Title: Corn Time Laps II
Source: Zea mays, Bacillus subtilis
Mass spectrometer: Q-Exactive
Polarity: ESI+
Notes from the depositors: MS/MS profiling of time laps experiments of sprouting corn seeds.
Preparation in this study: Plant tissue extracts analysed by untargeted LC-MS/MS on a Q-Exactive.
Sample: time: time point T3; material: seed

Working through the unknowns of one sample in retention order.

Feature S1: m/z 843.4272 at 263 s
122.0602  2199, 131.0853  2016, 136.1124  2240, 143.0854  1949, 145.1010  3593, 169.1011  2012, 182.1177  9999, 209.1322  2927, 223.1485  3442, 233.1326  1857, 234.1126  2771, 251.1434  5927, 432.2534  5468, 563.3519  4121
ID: Ion formula probably C44H63N2O14+. (p = 0.67).
Fragment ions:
- 563.3519: C27H51N2O10+
- 432.2534: C28H34NO3+
- 251.1434: C18H19O+
- 234.1126: C13H16NO3+
- 233.1326: C18H17+
- 223.1485: C17H19+
- 209.1322: C16H17+
- 182.1177: C10H16NO2+
- 169.1011: C13H13+
- 145.1010: C11H13+
- 143.0854: C11H11+
- 136.1124: C9H14N+
- 131.0853: C10H11+
- 122.0602: C7H8NO+

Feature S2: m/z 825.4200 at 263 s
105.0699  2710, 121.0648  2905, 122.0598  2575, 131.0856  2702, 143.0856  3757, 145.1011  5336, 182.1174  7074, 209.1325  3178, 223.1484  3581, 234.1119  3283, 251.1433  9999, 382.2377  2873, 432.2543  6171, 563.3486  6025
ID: By mass alone: 145.1011 C11H13+, 143.0856 C11H11+, 131.0856 C10H11+, 121.0648 C8H9O+, 105.0699 C8H9+.

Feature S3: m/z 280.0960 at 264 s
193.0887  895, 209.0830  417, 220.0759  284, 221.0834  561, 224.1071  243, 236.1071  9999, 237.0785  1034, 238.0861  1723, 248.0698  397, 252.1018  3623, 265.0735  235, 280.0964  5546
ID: Ion formula probably C17H14NO3+. (p = 0.69).
Fragment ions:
- 280.0964: C17H14NO3+ precursor
- 252.1018: C16H14NO2+ (CO lost)
- 238.0861: C15H12NO2+ (C2H2O lost)
- 237.0785: C15H11NO2+•
- 236.1071: C16H14NO+ (CO2 lost)

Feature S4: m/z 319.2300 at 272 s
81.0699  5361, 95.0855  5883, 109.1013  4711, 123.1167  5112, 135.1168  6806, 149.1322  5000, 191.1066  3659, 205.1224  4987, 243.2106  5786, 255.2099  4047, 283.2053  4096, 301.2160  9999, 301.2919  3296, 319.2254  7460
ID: By mass alone: 109.1013 C8H13+, 95.0855 C7H11+, 81.0699 C6H9+.

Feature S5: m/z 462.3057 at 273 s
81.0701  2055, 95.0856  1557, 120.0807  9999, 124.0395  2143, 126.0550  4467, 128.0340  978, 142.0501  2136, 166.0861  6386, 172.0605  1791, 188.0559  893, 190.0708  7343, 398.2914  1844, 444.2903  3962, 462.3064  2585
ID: Losses from the precursor: CH2O2 + H2O to 398.2914. By mass alone: 142.0501 C6H8NO3+, 128.0340 C5H6NO3+, 126.0550 C6H8NO2+, 124.0395 C6H6NO2+, 120.0807 C8H10N+, 95.0856 C7H11+, 81.0701 C6H9+. Often a marker: 120.0807 (phenylalanine immonium); isomers are possible.

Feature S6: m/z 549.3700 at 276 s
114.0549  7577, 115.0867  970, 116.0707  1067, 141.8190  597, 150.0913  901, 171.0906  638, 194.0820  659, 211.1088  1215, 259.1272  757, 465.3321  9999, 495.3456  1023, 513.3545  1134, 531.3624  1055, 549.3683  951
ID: By mass alone: 116.0707 C5H10NO2+, 115.0867 C5H11N2O+, 114.0549 C5H8NO2+.

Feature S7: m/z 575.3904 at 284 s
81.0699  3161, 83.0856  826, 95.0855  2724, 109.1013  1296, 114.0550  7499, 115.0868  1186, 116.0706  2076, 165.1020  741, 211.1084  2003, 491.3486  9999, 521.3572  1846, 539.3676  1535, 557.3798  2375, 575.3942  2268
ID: Ion formula probably C29H55N2O9+. (p = 0.61).
Fragment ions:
- 575.3942: C29H55N2O9+ precursor
- 557.3798: C29H53N2O8+ (H2O lost)
- 539.3676: C29H51N2O7+ (2 H2O lost)
- 521.3572: C29H49N2O6+ (3 H2O lost)
- 491.3486: C28H47N2O5+ (CH8O4 lost)
- 211.1084: C10H15N2O3+
- 165.1020: C9H13N2O+
- 116.0706: C5H10NO2+
- 115.0868: C5H11N2O+
- 114.0550: C5H8NO2+
- 109.1013: C8H13+
- 95.0855: C7H11+
- 83.0856: C6H11+
- 81.0699: C6H9+

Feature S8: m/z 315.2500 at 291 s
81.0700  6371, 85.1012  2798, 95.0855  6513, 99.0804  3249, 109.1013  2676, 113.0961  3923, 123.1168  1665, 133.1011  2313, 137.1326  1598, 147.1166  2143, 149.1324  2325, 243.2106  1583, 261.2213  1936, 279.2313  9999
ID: By mass alone: 109.1013 C8H13+, 95.0855 C7H11+, 85.1012 C6H13+, 81.0700 C6H9+.

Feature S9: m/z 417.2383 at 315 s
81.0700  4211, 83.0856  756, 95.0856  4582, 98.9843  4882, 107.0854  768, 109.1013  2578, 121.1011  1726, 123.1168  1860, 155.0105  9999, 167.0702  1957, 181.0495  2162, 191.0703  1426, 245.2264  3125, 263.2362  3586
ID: Ion formula probably C21H38O6P+. (p = 0.64).
Chance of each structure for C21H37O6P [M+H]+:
- CPA(18:2(9Z,12Z)/0:0), CCCCCC=CCC=CCCCCCCCC(=O)OCC1COP(=O)(O)O1, p=43%
- not listed, p=57%
Fragment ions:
- 263.2362: C18H31O+ (C3H7O5P lost)
- 245.2264: C18H29+ (C3H9O6P lost)
- 191.0703: C11H11O3+
- 167.0702: C9H11O3+
- 155.0105: C3H8O5P+
- 123.1168: C9H15+
- 121.1011: C9H13+
- 109.1013: C8H13+
- 107.0854: C8H11+
- 98.9843: H4O4P+
- 95.0856: C7H11+
- 83.0856: C6H11+
- 81.0700: C6H9+

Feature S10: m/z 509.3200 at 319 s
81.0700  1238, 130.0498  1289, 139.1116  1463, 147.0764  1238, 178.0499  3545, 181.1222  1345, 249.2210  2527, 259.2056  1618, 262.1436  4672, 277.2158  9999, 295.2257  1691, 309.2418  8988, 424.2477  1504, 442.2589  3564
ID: Ranked ion formulas (unconfirmed): C27H45N2O7+, score 0.09. By mass alone: 147.0764 C5H11N2O3+, 130.0498 C5H8NO3+, 81.0700 C6H9+.

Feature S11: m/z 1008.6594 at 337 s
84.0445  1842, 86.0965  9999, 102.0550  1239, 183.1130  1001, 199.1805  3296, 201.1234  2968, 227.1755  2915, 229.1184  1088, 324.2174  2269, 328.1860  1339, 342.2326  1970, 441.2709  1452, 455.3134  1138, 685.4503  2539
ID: C51H90N7O13+; most likely C51H89N7O13 as [M+H]+. No structure assigned. (p = 0.99).
Chance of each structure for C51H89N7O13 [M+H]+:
- Surfactin A, CC(C)CCCCCCCC1CC(=O)NC(CCC(=O)O)C(=O)NC(CC(C)C)C(=O)NC(CC(C)C)C(=O)NC(C(C)C)C(=O)NC(CC(=O)O)C(=O)NC(CC(C)C)C(=O)NC(CC(C)C)C(=O)O1, p=30%
- CCC(C)CCCCCCC1CC(=O)NC(CCC(=O)O)C(=O)NC(CC(C)C)C(=O)NC(CC(C)C)C(=O)NC(C(C)C)C(=O)NC(CC(=O)O)C(=O)NC(CC(C)C)C(=O)NC(C(C)CC)C(=O)O1, p=16%
- CCC(C)CCCCCCC1CC(=O)NC(CCC(=O)O)C(=O)NC(CC(C)C)C(=O)NC(CC(C)C)C(=O)NC(C(C)C)C(=O)NC(CC(=O)O)C(=O)NC(CC(C)C)C(=O)NC(CC(C)C)C(=O)O1, p=16%
- CCC(C)C1NC(=O)C(CC(C)C)NC(=O)C(CC(=O)O)NC(=O)C(C(C)C)NC(=O)C(CC(C)C)NC(=O)C(CC(C)C)NC(=O)C(CCC(=O)O)NC(=O)CC(CCCCCCCC(C)C)OC1=O, p=13%
- not listed, p=25%
Fragment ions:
- 342.2326: C26H30+•
- 328.1860: C15H26N3O5+
- 229.1184: C10H17N2O4+
- 227.1755: C12H23N2O2+
- 201.1234: C9H17N2O3+
- 199.1805: C11H23N2O+
- 183.1130: C9H15N2O2+
- 102.0550: C4H8NO2+
- 86.0965: C5H12N+
- 84.0445: C4H6NO+

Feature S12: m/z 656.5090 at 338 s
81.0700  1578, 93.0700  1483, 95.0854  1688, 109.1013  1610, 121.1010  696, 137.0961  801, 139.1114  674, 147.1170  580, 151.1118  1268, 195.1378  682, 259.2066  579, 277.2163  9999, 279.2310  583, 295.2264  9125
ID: C37H70NO8+; most likely C37H66O8 as [M+NH4]+. No structure assigned. (p = 0.75).
Chance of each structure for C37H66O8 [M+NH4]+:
- Bullatalicin, CCCCCCCCCCC(O)C1CCC(C(O)CCC(O)C2CCC(CCCCCCCC(O)CC3=CC(C)OC3=O)O2)O1, p=14%
- 10-Hydroxyasimicin, CCCCCCCCCCC(O)C1CCC(C2CCC(C(O)CCCCC(O)CCCCCC(O)CC3=CC(C)OC3=O)O2)O1, p=3%
- Mucocin, CCCCCCCCCCC1OC(C(O)CCC(O)C2CCC(CCCCCCCC(O)CC3=CC(C)OC3=O)O2)CCC1O, p=3%
- not listed, p=80%
Fragment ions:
- 295.2264: C18H31O3+
- 279.2310: C18H31O2+
- 277.2163: C18H29O2+
- 259.2066: C18H27O+
- 195.1378: C12H19O2+
- 151.1118: C10H15O+
- 147.1170: C11H15+
- 139.1114: C9H15O+
- 137.0961: C9H13O+
- 121.1010: C9H13+
- 109.1013: C8H13+
- 95.0854: C7H11+
- 93.0700: C7H9+
- 81.0700: C6H9+

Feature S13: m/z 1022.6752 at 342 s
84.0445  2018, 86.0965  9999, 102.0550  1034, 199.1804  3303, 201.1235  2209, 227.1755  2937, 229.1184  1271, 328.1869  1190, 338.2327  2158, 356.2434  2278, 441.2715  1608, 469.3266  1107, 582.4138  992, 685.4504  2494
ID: C52H92N7O13+; most likely C52H91N7O13 as [M+H]+. No structure assigned. (p = 1.00).
Chance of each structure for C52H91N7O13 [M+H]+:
- Surfactin B, CC(C)CCCCCCCCC1CC(=O)NC(CCC(=O)O)C(=O)NC(CC(C)C)C(=O)NC(CC(C)C)C(=O)NC(C(C)C)C(=O)NC(CC(=O)O)C(=O)NC(CC(C)C)C(=O)NC(CC(C)C)C(=O)O1, p=30%
- CCC(C)CCCCCCCC1CC(=O)NC(CCC(=O)O)C(=O)NC(CC(C)C)C(=O)NC(CC(C)C)C(=O)NC(C(C)C)C(=O)NC(CC(=O)O)C(=O)NC(CC(C)C)C(=O)NC(CC(C)C)C(=O)O1, p=17%
- CCC(C)C1NC(=O)C(CC(C)C)NC(=O)C(CC(=O)O)NC(=O)C(C(C)C)NC(=O)C(CC(C)C)NC(=O)C(CC(C)C)NC(=O)C(CCC(=O)O)NC(=O)CC(CCCCCCCCC(C)C)OC1=O, p=16%
- Surfactin, CCCCCCCCCCCC1CC(=O)NC(CCC(=O)O)C(=O)NC(CC(C)C)C(=O)NC(CC(C)C)C(=O)NC(C(C)C)C(=O)NC(CC(=O)O)C(=O)NC(CC(C)C)C(=O)NC(CC(C)C)C(=O)O1, p=9%
- not listed, p=28%
Fragment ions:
- 229.1184: C10H17N2O4+
- 227.1755: C12H23N2O2+
- 201.1235: C9H17N2O3+
- 199.1804: C11H23N2O+
- 102.0550: C4H8NO2+
- 86.0965: C5H12N+
- 84.0445: C4H6NO+

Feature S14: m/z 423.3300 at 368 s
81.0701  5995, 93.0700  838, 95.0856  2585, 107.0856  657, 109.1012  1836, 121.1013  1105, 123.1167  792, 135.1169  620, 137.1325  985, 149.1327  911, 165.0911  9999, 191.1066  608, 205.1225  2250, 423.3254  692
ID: Ranked ion formulas (unconfirmed): C22H47O7+, score 0.45. By mass alone: 149.1327 C11H17+, 137.1325 C10H17+, 135.1169 C10H15+, 123.1167 C9H15+, 121.1013 C9H13+, 109.1012 C8H13+, 107.0856 C8H11+, 95.0856 C7H11+, 93.0700 C7H9+, 81.0701 C6H9+.

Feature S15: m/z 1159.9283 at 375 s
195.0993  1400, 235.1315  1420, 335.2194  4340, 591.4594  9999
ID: Ion formula probably C68H128NaO12+. Some main peaks are unassigned, so the spectrum may be mixed.

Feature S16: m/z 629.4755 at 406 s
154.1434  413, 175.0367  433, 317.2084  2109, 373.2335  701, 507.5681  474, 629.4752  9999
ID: Ion formula probably C37H66NaO6+.
Fragment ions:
- 629.4752: C37H66NaO6+ precursor
- 373.2335: C21H34NaO4+
- 317.2084: C18H30NaO3+
- 175.0367: C8H8NaO3+
